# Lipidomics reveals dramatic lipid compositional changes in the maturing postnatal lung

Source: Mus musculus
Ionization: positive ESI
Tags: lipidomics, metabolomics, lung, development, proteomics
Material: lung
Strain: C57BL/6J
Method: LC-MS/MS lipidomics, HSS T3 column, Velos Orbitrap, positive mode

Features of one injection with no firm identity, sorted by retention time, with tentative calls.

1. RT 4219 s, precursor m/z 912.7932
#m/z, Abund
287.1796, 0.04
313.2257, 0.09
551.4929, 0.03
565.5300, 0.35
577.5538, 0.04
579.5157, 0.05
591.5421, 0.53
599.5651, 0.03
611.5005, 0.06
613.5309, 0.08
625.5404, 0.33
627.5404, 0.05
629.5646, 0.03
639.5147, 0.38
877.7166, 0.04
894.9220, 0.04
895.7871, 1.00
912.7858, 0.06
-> Best ion formula, uncertain: C58H106NO6+.

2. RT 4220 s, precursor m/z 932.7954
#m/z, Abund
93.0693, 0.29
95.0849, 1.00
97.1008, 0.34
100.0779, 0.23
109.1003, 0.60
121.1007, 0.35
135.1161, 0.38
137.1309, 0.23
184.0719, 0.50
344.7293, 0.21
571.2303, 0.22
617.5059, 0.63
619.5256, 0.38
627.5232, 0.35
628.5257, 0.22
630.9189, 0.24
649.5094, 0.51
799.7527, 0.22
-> Low-mass fragments fit 137.1309 C10H17+, 135.1161 C10H15+, 121.1007 C9H13+, 109.1003 C8H13+, 97.1008 C7H13+, 95.0849 C7H11+, 93.0693 C7H9+.

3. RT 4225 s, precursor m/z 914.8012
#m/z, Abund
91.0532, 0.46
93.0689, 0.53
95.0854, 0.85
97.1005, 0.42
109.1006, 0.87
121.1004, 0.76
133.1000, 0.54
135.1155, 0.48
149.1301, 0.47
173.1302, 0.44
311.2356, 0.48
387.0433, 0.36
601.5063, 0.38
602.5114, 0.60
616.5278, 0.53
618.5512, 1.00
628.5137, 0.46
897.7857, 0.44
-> Best ion formula, uncertain: C58H106NO6+. The selected precursor is its M+2 isotope peak. Estimated probability 0.58.

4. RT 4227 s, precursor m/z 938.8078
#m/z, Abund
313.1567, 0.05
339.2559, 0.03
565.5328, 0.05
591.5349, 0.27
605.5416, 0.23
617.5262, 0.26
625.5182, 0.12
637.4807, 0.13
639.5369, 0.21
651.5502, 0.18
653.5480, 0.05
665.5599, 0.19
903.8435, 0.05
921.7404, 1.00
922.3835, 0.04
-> Composition C60H108NO6+; not identified further. Much of the strong signal is not assigned to this ion.

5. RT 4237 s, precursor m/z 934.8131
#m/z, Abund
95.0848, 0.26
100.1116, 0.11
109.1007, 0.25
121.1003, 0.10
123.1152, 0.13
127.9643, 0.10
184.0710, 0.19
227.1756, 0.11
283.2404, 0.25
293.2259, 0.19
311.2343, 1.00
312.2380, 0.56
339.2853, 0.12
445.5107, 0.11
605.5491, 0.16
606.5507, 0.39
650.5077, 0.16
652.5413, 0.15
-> Best ion formula, uncertain: C61H108NO5+. This scan alone may not settle the call. Estimated probability 0.72.
Peaks: m/z 652.5413 C43H72O4+• | m/z 650.5077 C42H68NO4+ | m/z 311.2343 C22H31O+ | m/z 293.2259 C22H29+ | m/z 283.2404 C21H31+ | m/z 184.0710 C9H12O4+• | m/z 123.1152 C9H15+ | m/z 121.1003 C9H13+ | m/z 109.1007 C8H13+ | m/z 95.0848 C7H11+

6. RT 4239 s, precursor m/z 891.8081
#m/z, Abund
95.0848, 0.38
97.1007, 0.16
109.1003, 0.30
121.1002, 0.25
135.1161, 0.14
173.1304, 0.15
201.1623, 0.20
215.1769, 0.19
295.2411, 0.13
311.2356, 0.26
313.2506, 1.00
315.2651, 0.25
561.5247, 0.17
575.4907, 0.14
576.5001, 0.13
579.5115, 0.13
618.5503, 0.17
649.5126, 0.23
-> Best ion formula, uncertain: C60H107O4+.
Peaks: m/z 579.5115 C40H67O2+ | m/z 315.2651 C22H35O+ | m/z 313.2506 C22H33O+ | m/z 311.2356 C22H31O+ | m/z 295.2411 C22H31+ | m/z 215.1769 C16H23+ | m/z 201.1623 C15H21+ | m/z 135.1161 C10H15+ | m/z 121.1002 C9H13+ | m/z 109.1003 C8H13+ | m/z 97.1007 C7H13+ | m/z 95.0848 C7H11+

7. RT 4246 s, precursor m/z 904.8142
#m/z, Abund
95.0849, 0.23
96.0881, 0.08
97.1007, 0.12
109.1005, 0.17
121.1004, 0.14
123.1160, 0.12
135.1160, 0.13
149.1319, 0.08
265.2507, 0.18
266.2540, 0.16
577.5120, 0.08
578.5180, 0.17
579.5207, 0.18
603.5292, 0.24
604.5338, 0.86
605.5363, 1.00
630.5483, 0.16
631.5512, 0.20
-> Best ion formula, uncertain: C57H108NO6+. The selected precursor is its M+2 isotope peak. Estimated probability 0.83.

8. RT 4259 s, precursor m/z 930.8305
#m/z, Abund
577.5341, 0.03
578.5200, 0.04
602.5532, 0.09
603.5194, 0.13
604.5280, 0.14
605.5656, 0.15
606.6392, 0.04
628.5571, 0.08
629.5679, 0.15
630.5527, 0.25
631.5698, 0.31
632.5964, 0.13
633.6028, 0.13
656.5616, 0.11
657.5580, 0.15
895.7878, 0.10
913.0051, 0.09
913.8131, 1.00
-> Best ion formula, uncertain: C59H110NO6+. The selected precursor is its M+2 isotope peak.

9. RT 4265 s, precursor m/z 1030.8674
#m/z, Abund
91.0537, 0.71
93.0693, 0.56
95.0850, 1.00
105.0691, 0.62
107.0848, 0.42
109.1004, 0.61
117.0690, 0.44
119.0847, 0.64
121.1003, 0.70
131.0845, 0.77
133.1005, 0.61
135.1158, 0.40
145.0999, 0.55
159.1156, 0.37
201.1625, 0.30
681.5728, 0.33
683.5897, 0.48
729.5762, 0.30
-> Likely formula C67H112O6 ([M+NH4]+, ion C67H116NO6+). Likely class: Glycerolipids. Estimated probability 0.89.
Peaks: m/z 729.5762 C49H77O4+ | m/z 683.5897 C45H79O4+ | m/z 201.1625 C15H21+ | m/z 159.1156 C12H15+ | m/z 145.0999 C11H13+ | m/z 135.1158 C10H15+ | m/z 133.1005 C10H13+ | m/z 131.0845 C10H11+ | m/z 121.1003 C9H13+ | m/z 119.0847 C9H11+ | m/z 117.0690 C9H9+ | m/z 109.1004 C8H13+ | m/z 107.0848 C8H11+ | m/z 105.0691 C8H9+ | m/z 95.0850 C7H11+ | m/z 93.0693 C7H9+ | m/z 91.0537 C7H7+

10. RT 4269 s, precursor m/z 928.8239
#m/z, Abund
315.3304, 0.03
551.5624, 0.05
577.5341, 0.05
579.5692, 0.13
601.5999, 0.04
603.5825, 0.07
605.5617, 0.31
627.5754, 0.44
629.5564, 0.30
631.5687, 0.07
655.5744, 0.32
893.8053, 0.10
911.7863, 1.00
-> Best ion formula, uncertain: C59H110NO6+.

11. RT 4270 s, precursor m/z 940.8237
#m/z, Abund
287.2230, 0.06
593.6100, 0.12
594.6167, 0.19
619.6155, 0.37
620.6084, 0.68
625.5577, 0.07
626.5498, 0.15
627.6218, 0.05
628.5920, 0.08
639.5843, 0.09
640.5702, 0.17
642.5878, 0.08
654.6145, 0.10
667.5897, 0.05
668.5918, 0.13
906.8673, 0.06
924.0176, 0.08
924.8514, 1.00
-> Best ion formula, uncertain: C60H110NO6+. Likely class: Glycerolipids. Estimated probability 0.80.
Peaks: m/z 668.5918 C44H78NO3+ | m/z 654.6145 C44H80NO2+ | m/z 627.6218 C40H83O4+ | m/z 626.5498 C41H72NO3+ | m/z 620.6084 C44H78N+ | m/z 619.6155 C45H79+ | m/z 594.6167 C39H80NO2+

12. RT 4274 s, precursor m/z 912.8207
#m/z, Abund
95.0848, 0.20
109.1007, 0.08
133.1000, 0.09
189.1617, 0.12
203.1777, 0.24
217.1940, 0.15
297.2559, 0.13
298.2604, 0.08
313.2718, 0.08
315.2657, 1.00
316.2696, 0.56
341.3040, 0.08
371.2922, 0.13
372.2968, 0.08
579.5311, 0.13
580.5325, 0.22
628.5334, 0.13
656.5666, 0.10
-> Low-mass fragments fit 133.1000 C10H13+, 109.1007 C8H13+, 95.0848 C7H11+.

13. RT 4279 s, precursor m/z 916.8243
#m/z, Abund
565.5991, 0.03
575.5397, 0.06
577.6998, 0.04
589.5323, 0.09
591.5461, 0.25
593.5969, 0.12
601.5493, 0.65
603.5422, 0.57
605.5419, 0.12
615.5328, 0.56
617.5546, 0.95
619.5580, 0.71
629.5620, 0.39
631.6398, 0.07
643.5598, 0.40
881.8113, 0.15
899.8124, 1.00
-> Composition C58H110NO6+; not identified further. Likely class: Glycerolipids. Estimated probability 1.00.
Peaks: m/z 881.8113 C58H107NO4+• | m/z 643.5598 C42H75O4+ | m/z 615.5328 C40H71O4+ | m/z 601.5493 C40H73O3+ | m/z 593.5969 C43H77+ | m/z 575.5397 C38H71O3+

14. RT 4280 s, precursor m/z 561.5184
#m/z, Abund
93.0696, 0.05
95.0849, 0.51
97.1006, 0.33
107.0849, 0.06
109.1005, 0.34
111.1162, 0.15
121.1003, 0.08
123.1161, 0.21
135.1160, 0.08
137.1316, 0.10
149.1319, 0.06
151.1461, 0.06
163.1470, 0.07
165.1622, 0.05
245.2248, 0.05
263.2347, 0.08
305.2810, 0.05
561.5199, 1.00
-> Formula candidates: C37H69O3+, score 0.78. Under C37H69O3+: fragments: 305.2810 C21H37O+, 263.2347 C18H31O+, 245.2248 C18H29+, 165.1622 C12H21+, 163.1470 C12H19+, 149.1319 C11H17+, 137.1316 C10H17+, 135.1160 C10H15+, 123.1161 C9H15+, 121.1003 C9H13+, 111.1162 C8H15+, 109.1005 C8H13+, 107.0849 C8H11+, 97.1006 C7H13+, 95.0849 C7H11+, 93.0696 C7H9+.

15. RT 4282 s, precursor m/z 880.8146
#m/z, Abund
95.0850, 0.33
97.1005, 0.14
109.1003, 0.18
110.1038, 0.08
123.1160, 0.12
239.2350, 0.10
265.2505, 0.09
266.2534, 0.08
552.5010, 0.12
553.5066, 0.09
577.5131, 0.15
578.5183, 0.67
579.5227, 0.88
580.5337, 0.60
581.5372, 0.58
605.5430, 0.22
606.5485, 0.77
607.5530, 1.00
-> Low-mass fragments fit 123.1160 C9H15+, 109.1003 C8H13+, 97.1005 C7H13+, 95.0850 C7H11+.

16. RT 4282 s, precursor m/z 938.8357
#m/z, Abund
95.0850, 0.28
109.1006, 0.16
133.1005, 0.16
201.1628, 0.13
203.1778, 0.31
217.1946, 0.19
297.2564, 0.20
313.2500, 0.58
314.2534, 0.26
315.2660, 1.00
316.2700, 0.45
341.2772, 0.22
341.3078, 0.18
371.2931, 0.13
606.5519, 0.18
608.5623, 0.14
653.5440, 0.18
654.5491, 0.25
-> Low-mass fragments fit 133.1005 C10H13+, 109.1006 C8H13+, 95.0850 C7H11+.

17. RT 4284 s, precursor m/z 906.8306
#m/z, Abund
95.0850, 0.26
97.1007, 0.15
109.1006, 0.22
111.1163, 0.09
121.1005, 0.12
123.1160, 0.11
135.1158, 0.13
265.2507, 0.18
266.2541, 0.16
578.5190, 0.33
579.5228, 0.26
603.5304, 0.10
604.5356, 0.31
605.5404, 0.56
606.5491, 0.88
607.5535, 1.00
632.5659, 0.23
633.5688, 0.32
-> Best ion formula, uncertain: C57H110NO6+. The selected precursor is its M+2 isotope peak.

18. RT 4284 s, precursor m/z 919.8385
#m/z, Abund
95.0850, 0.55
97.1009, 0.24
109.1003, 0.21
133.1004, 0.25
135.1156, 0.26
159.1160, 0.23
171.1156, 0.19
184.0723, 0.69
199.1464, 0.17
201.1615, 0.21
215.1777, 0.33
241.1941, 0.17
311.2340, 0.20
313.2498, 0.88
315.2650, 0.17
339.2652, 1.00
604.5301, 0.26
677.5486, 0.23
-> Low-mass fragments fit 171.1156 C13H15+, 159.1160 C12H15+, 135.1156 C10H15+, 133.1004 C10H13+, 109.1003 C8H13+, 97.1009 C7H13+, 95.0850 C7H11+.

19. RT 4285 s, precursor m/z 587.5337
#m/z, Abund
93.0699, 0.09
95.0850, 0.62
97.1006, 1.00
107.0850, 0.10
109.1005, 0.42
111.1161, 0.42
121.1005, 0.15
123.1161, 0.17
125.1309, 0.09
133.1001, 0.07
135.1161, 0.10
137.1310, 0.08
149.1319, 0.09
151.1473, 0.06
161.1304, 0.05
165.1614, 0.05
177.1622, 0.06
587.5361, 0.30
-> Best ion formula, uncertain: C39H71O3+.
Peaks: m/z 587.5361 C39H71O3+ (precursor) | m/z 177.1622 C13H21+ | m/z 151.1473 C11H19+ | m/z 149.1319 C11H17+ | m/z 137.1310 C10H17+ | m/z 135.1161 C10H15+ | m/z 133.1001 C10H13+ | m/z 125.1309 C9H17+ | m/z 123.1161 C9H15+ | m/z 121.1005 C9H13+ | m/z 111.1161 C8H15+ | m/z 109.1005 C8H13+ | m/z 107.0850 C8H11+ | m/z 97.1006 C7H13+ | m/z 95.0850 C7H11+ | m/z 93.0699 C7H9+

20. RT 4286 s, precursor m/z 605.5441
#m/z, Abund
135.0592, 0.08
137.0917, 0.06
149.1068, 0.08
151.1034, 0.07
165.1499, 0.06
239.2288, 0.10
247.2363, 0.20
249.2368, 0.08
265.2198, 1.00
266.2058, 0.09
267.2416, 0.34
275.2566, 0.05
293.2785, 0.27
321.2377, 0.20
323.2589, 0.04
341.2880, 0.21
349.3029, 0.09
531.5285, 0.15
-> Composition C39H73O4+; not identified further. This scan alone may not settle the call.

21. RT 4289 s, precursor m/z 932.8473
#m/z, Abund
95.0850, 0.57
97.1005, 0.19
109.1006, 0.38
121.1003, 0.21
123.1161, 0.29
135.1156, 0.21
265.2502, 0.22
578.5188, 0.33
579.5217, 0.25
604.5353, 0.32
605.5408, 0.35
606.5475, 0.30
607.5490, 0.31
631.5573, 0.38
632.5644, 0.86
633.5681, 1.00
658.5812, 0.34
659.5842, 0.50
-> Low-mass fragments fit 135.1156 C10H15+, 123.1161 C9H15+, 121.1003 C9H13+, 109.1006 C8H13+, 97.1005 C7H13+, 95.0850 C7H11+.

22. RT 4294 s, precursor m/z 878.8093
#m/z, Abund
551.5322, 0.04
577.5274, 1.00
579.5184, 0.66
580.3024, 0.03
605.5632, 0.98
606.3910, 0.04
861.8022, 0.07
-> Best ion formula, uncertain: C55H108NO6+.

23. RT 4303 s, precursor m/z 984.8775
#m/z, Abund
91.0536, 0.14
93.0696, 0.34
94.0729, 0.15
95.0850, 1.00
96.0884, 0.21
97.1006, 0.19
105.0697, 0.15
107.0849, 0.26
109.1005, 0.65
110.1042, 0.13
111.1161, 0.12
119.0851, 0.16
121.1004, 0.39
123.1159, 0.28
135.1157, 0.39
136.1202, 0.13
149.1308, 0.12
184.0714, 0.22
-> Best ion formula, uncertain: C63H116NO6+.

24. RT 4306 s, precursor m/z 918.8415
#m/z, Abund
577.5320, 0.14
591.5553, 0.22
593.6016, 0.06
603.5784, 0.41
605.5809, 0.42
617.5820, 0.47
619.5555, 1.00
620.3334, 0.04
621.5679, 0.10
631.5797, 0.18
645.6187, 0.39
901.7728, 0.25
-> Composition C58H112NO6+; not identified further.

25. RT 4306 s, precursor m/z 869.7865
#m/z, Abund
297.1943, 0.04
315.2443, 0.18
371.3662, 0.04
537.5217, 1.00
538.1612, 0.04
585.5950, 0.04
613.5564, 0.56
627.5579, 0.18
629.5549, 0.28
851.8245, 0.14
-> Best ion formula, uncertain: C57H105O5+.
